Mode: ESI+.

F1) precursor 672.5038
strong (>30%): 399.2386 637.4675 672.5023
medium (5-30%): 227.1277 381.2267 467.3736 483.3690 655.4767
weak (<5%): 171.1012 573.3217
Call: Ion formula probably C37H70NO9+. tR 213 s.
Peak formulas, by exact mass: 672.5023 = C37H70NO9+ (precursor) | 655.4767 = C37H67O9+ loss of NH3 | 637.4675 = C37H65O8+ loss of H2O + NH3 | 483.3690 = C28H51O6+ loss of C9H19NO3 | 467.3736 = C28H51O5+ | 399.2386 = C21H35O7+ | 227.1277 = C12H19O4+ | 171.1012 = C9H15O3+

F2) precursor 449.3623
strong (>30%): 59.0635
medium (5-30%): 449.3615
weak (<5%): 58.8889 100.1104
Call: Ion formula probably C28H49O4+. tR 215 s.

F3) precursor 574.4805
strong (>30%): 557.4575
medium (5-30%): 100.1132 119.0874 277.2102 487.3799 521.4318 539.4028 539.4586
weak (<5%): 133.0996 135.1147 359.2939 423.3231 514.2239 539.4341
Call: The ion is C36H64NO4+. This scan alone may not settle the call. tR 228 s.
Peak formulas, by exact mass: 557.4575 = C36H61O4+ loss of NH3 | 487.3799 = C31H51O4+ loss of C5H13N

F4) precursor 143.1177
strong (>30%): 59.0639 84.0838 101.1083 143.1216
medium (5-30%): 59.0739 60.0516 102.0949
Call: Likely formula C7H14N2O ([M+H]+, ion C7H15N2O+). tR 231 s.

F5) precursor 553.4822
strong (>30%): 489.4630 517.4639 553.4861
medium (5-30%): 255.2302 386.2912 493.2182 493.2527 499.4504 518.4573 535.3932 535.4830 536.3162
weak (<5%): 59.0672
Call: Ion formula probably C34H65O5+. tR 235 s.

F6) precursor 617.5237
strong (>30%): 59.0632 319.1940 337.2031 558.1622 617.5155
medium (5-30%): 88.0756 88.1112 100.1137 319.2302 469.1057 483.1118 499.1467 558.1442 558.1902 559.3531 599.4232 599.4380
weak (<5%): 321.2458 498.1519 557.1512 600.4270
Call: The ion is C38H69N2O4+. Another ion of the same compound would help confirm this. tR 238 s.

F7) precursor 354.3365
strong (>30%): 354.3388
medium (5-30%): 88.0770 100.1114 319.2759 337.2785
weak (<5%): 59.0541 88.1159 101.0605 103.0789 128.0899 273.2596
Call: Ion formula probably C22H44NO2+. tR 239 s.

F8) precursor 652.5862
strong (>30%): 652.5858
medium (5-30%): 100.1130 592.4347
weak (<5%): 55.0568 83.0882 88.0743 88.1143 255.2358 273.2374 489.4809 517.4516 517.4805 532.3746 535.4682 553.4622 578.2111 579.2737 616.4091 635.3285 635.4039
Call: Ion formula probably C40H78NO5+. tR 246 s.
Peak formulas, by exact mass: 652.5858 = C40H78NO5+ (precursor) | 517.4805 = C31H65O5+ loss of C9H13N | 100.1130 = C6H14N+

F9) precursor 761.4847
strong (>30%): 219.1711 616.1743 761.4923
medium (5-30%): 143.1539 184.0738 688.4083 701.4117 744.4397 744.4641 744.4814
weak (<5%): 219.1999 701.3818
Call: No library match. Formula: undetermined. Mass differences fit NH3 to 744.4641. Fragments with one fitting formula: 143.1539 C8H19N2+. tR 249 s.

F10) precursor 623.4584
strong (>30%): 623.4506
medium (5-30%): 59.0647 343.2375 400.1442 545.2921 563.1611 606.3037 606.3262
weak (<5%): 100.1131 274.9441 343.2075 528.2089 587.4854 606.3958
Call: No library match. Formula: undetermined. Mass differences fit HCl to 587.4854. Fragments with one fitting formula: 100.1131 C6H14N+. tR 259 s.

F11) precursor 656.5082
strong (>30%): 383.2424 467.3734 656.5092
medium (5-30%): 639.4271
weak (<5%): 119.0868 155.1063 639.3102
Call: Ion formula probably C37H70NO8+. tR 289 s.
Peak formulas, by exact mass: 656.5092 = C37H70NO8+ (precursor) | 467.3734 = C28H51O5+ loss of C9H19NO3 | 383.2424 = C21H35O6+ | 155.1063 = C9H15O2+ | 119.0868 = C9H11+

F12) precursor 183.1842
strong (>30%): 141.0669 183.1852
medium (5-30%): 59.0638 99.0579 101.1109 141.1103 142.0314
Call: Ion formula probably C11H23N2+. This scan alone may not settle the call. tR 296 s.

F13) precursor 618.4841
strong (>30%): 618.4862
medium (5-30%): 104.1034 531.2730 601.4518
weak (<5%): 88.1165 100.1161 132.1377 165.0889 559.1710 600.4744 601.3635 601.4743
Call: The ion is C34H69NO6P+. This scan alone may not settle the call. tR 297 s.

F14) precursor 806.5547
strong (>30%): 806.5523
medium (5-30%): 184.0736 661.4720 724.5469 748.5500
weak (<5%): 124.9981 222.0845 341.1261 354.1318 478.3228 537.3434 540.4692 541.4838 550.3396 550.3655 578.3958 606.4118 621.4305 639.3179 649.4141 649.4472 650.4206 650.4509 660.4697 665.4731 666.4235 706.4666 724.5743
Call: Ion formula probably C42H81NO11P+. tR 315 s.
Peak formulas, by exact mass: 806.5523 = C42H81NO11P+ (precursor) | 748.5500 = C40H79NO9P+ loss of C2H2O2 | 724.5743 = C42H78NO8+ loss of H3O3P | 724.5469 = C38H79NO9P+ loss of C4H2O2 | 706.4666 = C36H69NO10P+ loss of C6H12O | 665.4731 = C35H70O9P+ loss of C7H11NO2 | 661.4720 = C39H65O8+ loss of C3H16NO3P | 649.4472 = C34H66O9P+ loss of C8H15NO2 | 606.4118 = C31H61NO8P+ | 550.3396 = C23H53NO11P+ | 541.4838 = C33H65O5+ | 184.0736 = C5H15NO4P+

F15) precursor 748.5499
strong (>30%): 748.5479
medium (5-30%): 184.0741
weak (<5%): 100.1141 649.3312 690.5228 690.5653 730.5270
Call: Ion formula probably C40H79NO9P+. tR 317 s.
Peak formulas, by exact mass: 748.5479 = C40H79NO9P+ (precursor) | 184.0741 = C5H15NO4P+

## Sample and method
Sample origin: Homo sapiens
Study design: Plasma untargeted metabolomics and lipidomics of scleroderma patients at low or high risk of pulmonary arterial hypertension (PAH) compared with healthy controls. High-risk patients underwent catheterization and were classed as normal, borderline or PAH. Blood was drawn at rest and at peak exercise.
Treatment: rest
Method: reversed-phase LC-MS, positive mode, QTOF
Material: plasma
Clinical group: healthy control
Data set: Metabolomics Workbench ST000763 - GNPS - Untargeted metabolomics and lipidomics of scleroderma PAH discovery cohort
